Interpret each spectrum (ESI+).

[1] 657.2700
84.081 12 C5H10N+
86.097 11 C5H12N+
129.102 13 C6H13N2O+
157.098 26 C7H13N2O2+
167.081 10 C8H11N2O2+
185.092 41 C8H13N2O3+
199.108 19 C9H15N2O3+
217.119 18
227.103 33 C10H15N2O4+
235.093 29
314.135 12 C13H20N3O6+
314.170 10
326.171 6 C15H24N3O5+
332.146 100
344.184 21
501.231 9
558.220 6
657.278 30 C27H41N6O13+ (precursor)
Best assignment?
Ion C27H41N6O13+, likely [M+H]+ of C27H40N6O13; structure open. A better scan would help confirm this. Estimated probability 0.88. Observed at 1.8 min.
Ranked candidates for C27H40N6O13 [M+H]+: CC(C)C(NC(=O)C(CC(=O)O)NC(=O)C1CCC(=O)N1)C(=O)N1CCCC1C(=O)NC(CO)C(=O)NC(CCC(=O)O)C(=O)O (in silico) 0.18 | not listed 0.82

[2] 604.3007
86.097 10 C5H12N+
116.071 44 C5H10NO2+
136.076 89 C8H10NO+
147.077 9 C5H11N2O3+
169.134 100 C9H17N2O+
197.129 64 C10H17N2O2+
209.092 10 C10H13N2O3+
227.103 89 C10H15N2O4+
229.118 17 C10H17N2O4+
233.129 80 C13H17N2O2+
261.123 77 C14H17N2O3+
326.171 60 C15H24N3O5+
342.182 23 C19H24N3O3+
360.193 30 C19H26N3O4+
441.236 16 C20H33N4O7+
461.241 18
489.235 88 C24H33N4O7+
604.299 80 C29H42N5O9+ (precursor)
Best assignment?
[M+H]+ of C29H41N5O9; probably beta-casochemotide-1, CC(C)C(NC(=O)C1CCCN1C(=O)C(N)Cc1ccc(O)cc1)C(=O)NC(CCC(=O)O)C(=O)N1CCCC1C(=O)O or a near isomer. Estimated probability 0.78. Observed at 1.9 min.
Ranked candidates for C29H41N5O9 [M+H]+: beta-casochemotide-1, CC(C)C(NC(=O)C1CCCN1C(=O)C(N)Cc1ccc(O)cc1)C(=O)NC(CCC(=O)O)C(=O)N1CCCC1C(=O)O 0.78 | not listed 0.22

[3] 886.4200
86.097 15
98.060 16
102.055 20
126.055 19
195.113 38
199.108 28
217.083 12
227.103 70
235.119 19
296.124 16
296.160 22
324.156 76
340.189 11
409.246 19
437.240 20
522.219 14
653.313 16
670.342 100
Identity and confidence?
Low-mass fragments fit 102.055 C4H8NO2+, 86.097 C5H12N+. Observed at 1.9 min.

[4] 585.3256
84.045 26 C4H6NO+
86.097 58 C5H12N+
101.071 49 C4H9N2O+
115.087 30 C5H11N2O+
131.118 22 C6H15N2O+
148.061 25 C5H10NO4+
169.134 27 C9H17N2O+
197.129 32 C10H17N2O2+
198.124 19 C9H16N3O2+
199.108 42 C9H15N2O3+
226.119 87 C10H16N3O3+
227.103 54
229.118 23
242.150 21 C11H20N3O3+
339.203 19
344.182 100 C15H26N3O6+
486.256 33 C21H36N5O8+ loss of C5H9NO
585.325 67 C26H45N6O9+ (precursor)
What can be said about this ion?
Ion C26H45N6O9+, likely [M+H]+ of C26H44N6O9; structure open. Estimated probability 0.88. Observed at 1.9 min.
Ranked candidates for C26H44N6O9 [M+H]+: CC(C)CC(N)C(=O)NC(CCC(N)=O)C(=O)N1CCCC1C(=O)NC(CCC(=O)O)C(=O)NC(C(=O)O)C(C)C (in silico) 0.11 | CCC(C)C(N)C(=O)NC(CCC(N)=O)C(=O)N1CCCC1C(=O)NC(CCC(=O)O)C(=O)NC(C(=O)O)C(C)C (in silico) 0.07 | not listed 0.82

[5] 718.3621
86.097 49 C5H12N+
116.071 16 C5H10NO2+
171.113 32 C8H15N2O2+
181.097 100 C9H13N2O2+
187.144 15 C9H19N2O2+
197.129 8 C10H17N2O2+
199.108 52 C9H15N2O3+
201.087 18 C8H13N2O4+
215.139 16 C10H19N2O3+
243.134 18
294.181 25 C15H24N3O3+
312.192 12
369.177 16
387.187 8
441.234 14
464.249 9
482.262 16
530.283 52
Best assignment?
Ion C30H52N7O13+, likely [M+H]+ of C30H51N7O13; structure open. Estimated probability 0.81. Observed at 1.9 min.

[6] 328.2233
86.097 8 C5H12N+
169.134 17 C9H17N2O+
183.149 10 C10H19N2O+
197.129 14 C10H17N2O2+
211.144 8 C11H19N2O2+
215.140 49 C10H19N2O3+
229.155 100 C11H21N2O3+ loss of C5H9NO
328.223 21 C16H30N3O4+ (precursor)
What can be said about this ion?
Tentatively CCC(C)C(NC(=O)C1CCCN1C(=O)C(N)C(C)C)C(=O)O or a related isomer (C16H29N3O4, [M+H]+). Estimated probability 0.52. Observed at 1.9 min.
Ranked candidates for C16H29N3O4 [M+H]+: Ile-Pro-Val, CCC(C)C(N)C(=O)N1CCCC1C(=O)NC(C(=O)O)C(C)C 0.28 | Leu-Pro-Val, CC(C)CC(N)C(=O)N1CCCC1C(=O)NC(C(=O)O)C(C)C 0.14 | Diprotin B, CC(C)CC(NC(=O)C1CCCN1C(=O)C(N)C(C)C)C(=O)O 0.08 | CCC(C)C(NC(=O)C1CCCN1C(=O)C(N)C(C)C)C(=O)O 0.06 | not listed 0.44

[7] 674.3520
130.050 5 C5H8NO3+
147.077 26 C5H11N2O3+
227.103 6
233.129 14 C13H17N2O2+
244.129 100
261.124 6 C14H17N2O3+
504.246 15 C24H34N5O7+
Identity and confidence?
Tentatively CC(N)C(=O)NC(C(=O)N1CCCC1C(=O)NC(Cc1ccc(O)cc1)C(=O)N1CCCC1C(=O)NC(CCC(N)=O)C(=O)O)C(C)C or a related isomer (C32H47N7O9, [M+H]+). Estimated probability 0.52. Observed at 1.9 min.
Ranked candidates for C32H47N7O9 [M+H]+: CC(N)C(=O)NC(C(=O)N1CCCC1C(=O)NC(Cc1ccc(O)cc1)C(=O)N1CCCC1C(=O)NC(CCC(N)=O)C(=O)O)C(C)C 0.52 | not listed 0.48

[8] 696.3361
84.081 17 C5H10N+
86.097 18 C5H12N+
110.072 9 C5H8N3+
129.103 16 C6H13N2O+
294.221 5
310.993 4
425.217 8
471.223 6
495.577 4
568.274 26
651.308 15 C31H44N6NaO8+ loss of CH3NO
696.332 100 C32H47N7NaO9+ (precursor)
What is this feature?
Ion C32H47N7NaO9+, likely [M+Na]+ of C32H47N7O9; structure open. A better scan would help confirm this. Estimated probability 0.79. Observed at 1.9 min.
Ranked candidates for C32H47N7O9 [M+Na]+: CC(N)C(=O)NC(C(=O)N1CCCC1C(=O)NC(Cc1ccc(O)cc1)C(=O)N1CCCC1C(=O)NC(CCC(N)=O)C(=O)O)C(C)C 0.31 | CC(=O)NCCCCC(N)C(=O)N1CCCC1C(=O)NC(Cc1ccc(O)cc1)C(=O)N1CCCC1C(=O)NC(CCC(N)=O)C(=O)O (in silico) 0.04 | not listed 0.65

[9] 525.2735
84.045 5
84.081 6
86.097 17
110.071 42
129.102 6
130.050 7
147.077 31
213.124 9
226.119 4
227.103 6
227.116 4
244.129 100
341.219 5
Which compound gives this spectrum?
Low-mass fragments fit 130.050 C5H8NO3+, 86.097 C5H12N+, 84.081 C5H10N+. Observed at 2.0 min.

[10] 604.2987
116.071 49 C5H10NO2+
136.076 90 C8H10NO+
169.134 100 C9H17N2O+
197.129 71 C10H17N2O2+
201.123 8 C9H17N2O3+
209.093 8 C10H13N2O3+
227.103 85 C10H15N2O4+
229.118 16 C10H17N2O4+
233.129 78 C13H17N2O2+
245.112 8
261.123 80 C14H17N2O3+
326.171 60 C15H24N3O5+
342.182 20 C19H24N3O3+
360.192 32 C19H26N3O4+
441.235 15 C20H33N4O7+
461.240 19 C23H33N4O6+
489.235 88 C24H33N4O7+
604.299 68 C29H42N5O9+ (precursor)
What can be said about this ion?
[M+H]+ of C29H41N5O9; probably beta-casochemotide-1, CC(C)C(NC(=O)C1CCCN1C(=O)C(N)Cc1ccc(O)cc1)C(=O)NC(CCC(=O)O)C(=O)N1CCCC1C(=O)O or a near isomer. Estimated probability 0.79. Observed at 2.0 min.
Ranked candidates for C29H41N5O9 [M+H]+: beta-casochemotide-1, CC(C)C(NC(=O)C1CCCN1C(=O)C(N)Cc1ccc(O)cc1)C(=O)NC(CCC(=O)O)C(=O)N1CCCC1C(=O)O 0.79 | not listed 0.21

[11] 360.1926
86.097 7 C5H12N+
98.060 5 C5H8NO+
104.053 35 C4H10NS+
116.071 20 C5H10NO2+
120.081 13 C8H10N+
126.055 4 C6H8NO2+
181.097 6 C9H13N2O2+
183.149 4 C10H19N2O+
201.106 11 C9H17N2OS+
217.134 59 C13H17N2O+
229.103 8
229.155 100 C11H21N2O3+
245.129 23 C14H17N2O2+
263.139 42 C14H19N2O3+ loss of C2H11NOS
360.194 37 C16H30N3O4S+ (precursor)
Identity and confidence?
Tentatively Met-Pro-Ile, CCC(C)C(NC(=O)C1CCCN1C(=O)C(N)CCSC)C(=O)O or a related isomer (C16H29N3O4S, [M+H]+). Estimated probability 0.50. Observed at 2.0 min.
Ranked candidates for C16H29N3O4S [M+H]+: Met-Pro-Ile, CCC(C)C(NC(=O)C1CCCN1C(=O)C(N)CCSC)C(=O)O 0.14 | Met-Pro-Leu, CSCCC(N)C(=O)N1CCCC1C(=O)NC(CC(C)C)C(=O)O 0.14 | not listed 0.72

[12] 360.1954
104.053 32 C4H10NS+
181.097 7 C9H13N2O2+
201.106 11 C9H17N2OS+
217.134 5 C13H17N2O+
229.103 9
229.155 100 C11H21N2O3+
263.139 5 C14H19N2O3+ loss of C2H11NOS
360.195 19 C16H30N3O4S+ (precursor)
What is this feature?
Ion C16H30N3O4S+, likely [M+H]+ of C16H29N3O4S; structure open. Estimated probability 0.86. Observed at 2.1 min.
Ranked candidates for C16H29N3O4S [M+H]+: Met-Pro-Ile, CCC(C)C(NC(=O)C1CCCN1C(=O)C(N)CCSC)C(=O)O 0.14 | Met-Pro-Leu, CSCCC(N)C(=O)N1CCCC1C(=O)NC(CC(C)C)C(=O)O 0.14 | not listed 0.72

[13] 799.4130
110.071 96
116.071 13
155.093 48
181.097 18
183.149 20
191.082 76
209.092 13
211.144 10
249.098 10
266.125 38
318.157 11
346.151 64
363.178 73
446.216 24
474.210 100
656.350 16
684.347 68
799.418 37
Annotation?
Low-mass fragments fit 116.071 C5H10NO2+. Observed at 2.1 min.

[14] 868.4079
86.097 18 C5H12N+
102.055 11 C4H8NO2+
195.113 53 C10H15N2O2+
199.108 16 C9H15N2O3+
216.099 14
217.082 11 C8H13N2O5+
227.103 53
250.118 10 C12H16N3O3+
278.114 20
296.124 39
296.160 31
324.155 100
409.245 16
437.241 21
522.220 40
551.283 11
635.304 11
670.341 34
What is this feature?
Ion C37H58N9O15+, likely [M+H]+ of C37H57N9O15; structure open. Estimated probability 0.81. Observed at 2.1 min.

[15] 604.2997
86.097 26 C5H12N+
116.071 53 C5H10NO2+
136.076 82 C8H10NO+
169.134 100 C9H17N2O+
197.129 70 C10H17N2O2+
201.124 25 C9H17N2O3+
227.103 89 C10H15N2O4+
229.097 27 C13H13N2O2+
229.119 23 C10H17N2O4+
233.129 91 C13H17N2O2+
261.123 84 C14H17N2O3+
326.171 67 C15H24N3O5+
342.183 20 C19H24N3O3+
360.192 32 C19H26N3O4+
441.237 18
461.240 16 C23H33N4O6+
489.235 83 C24H33N4O7+
604.299 71 C29H42N5O9+ (precursor)
Annotation?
[M+H]+ of C29H41N5O9; probably beta-casochemotide-1, CC(C)C(NC(=O)C1CCCN1C(=O)C(N)Cc1ccc(O)cc1)C(=O)NC(CCC(=O)O)C(=O)N1CCCC1C(=O)O or a near isomer. Likely class: Polypeptides. Estimated probability 0.78. Observed at 2.1 min.
Ranked candidates for C29H41N5O9 [M+H]+: beta-casochemotide-1, CC(C)C(NC(=O)C1CCCN1C(=O)C(N)Cc1ccc(O)cc1)C(=O)NC(CCC(=O)O)C(=O)N1CCCC1C(=O)O 0.78 | not listed 0.22

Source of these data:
Species: Bacillus subtilis
Acquired on: Q Exactive
Preparation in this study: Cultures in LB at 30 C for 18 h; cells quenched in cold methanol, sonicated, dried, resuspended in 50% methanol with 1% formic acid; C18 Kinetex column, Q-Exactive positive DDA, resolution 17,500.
Medium: LB
Project: Bacilus subtilis fungus interaction II
MassIVE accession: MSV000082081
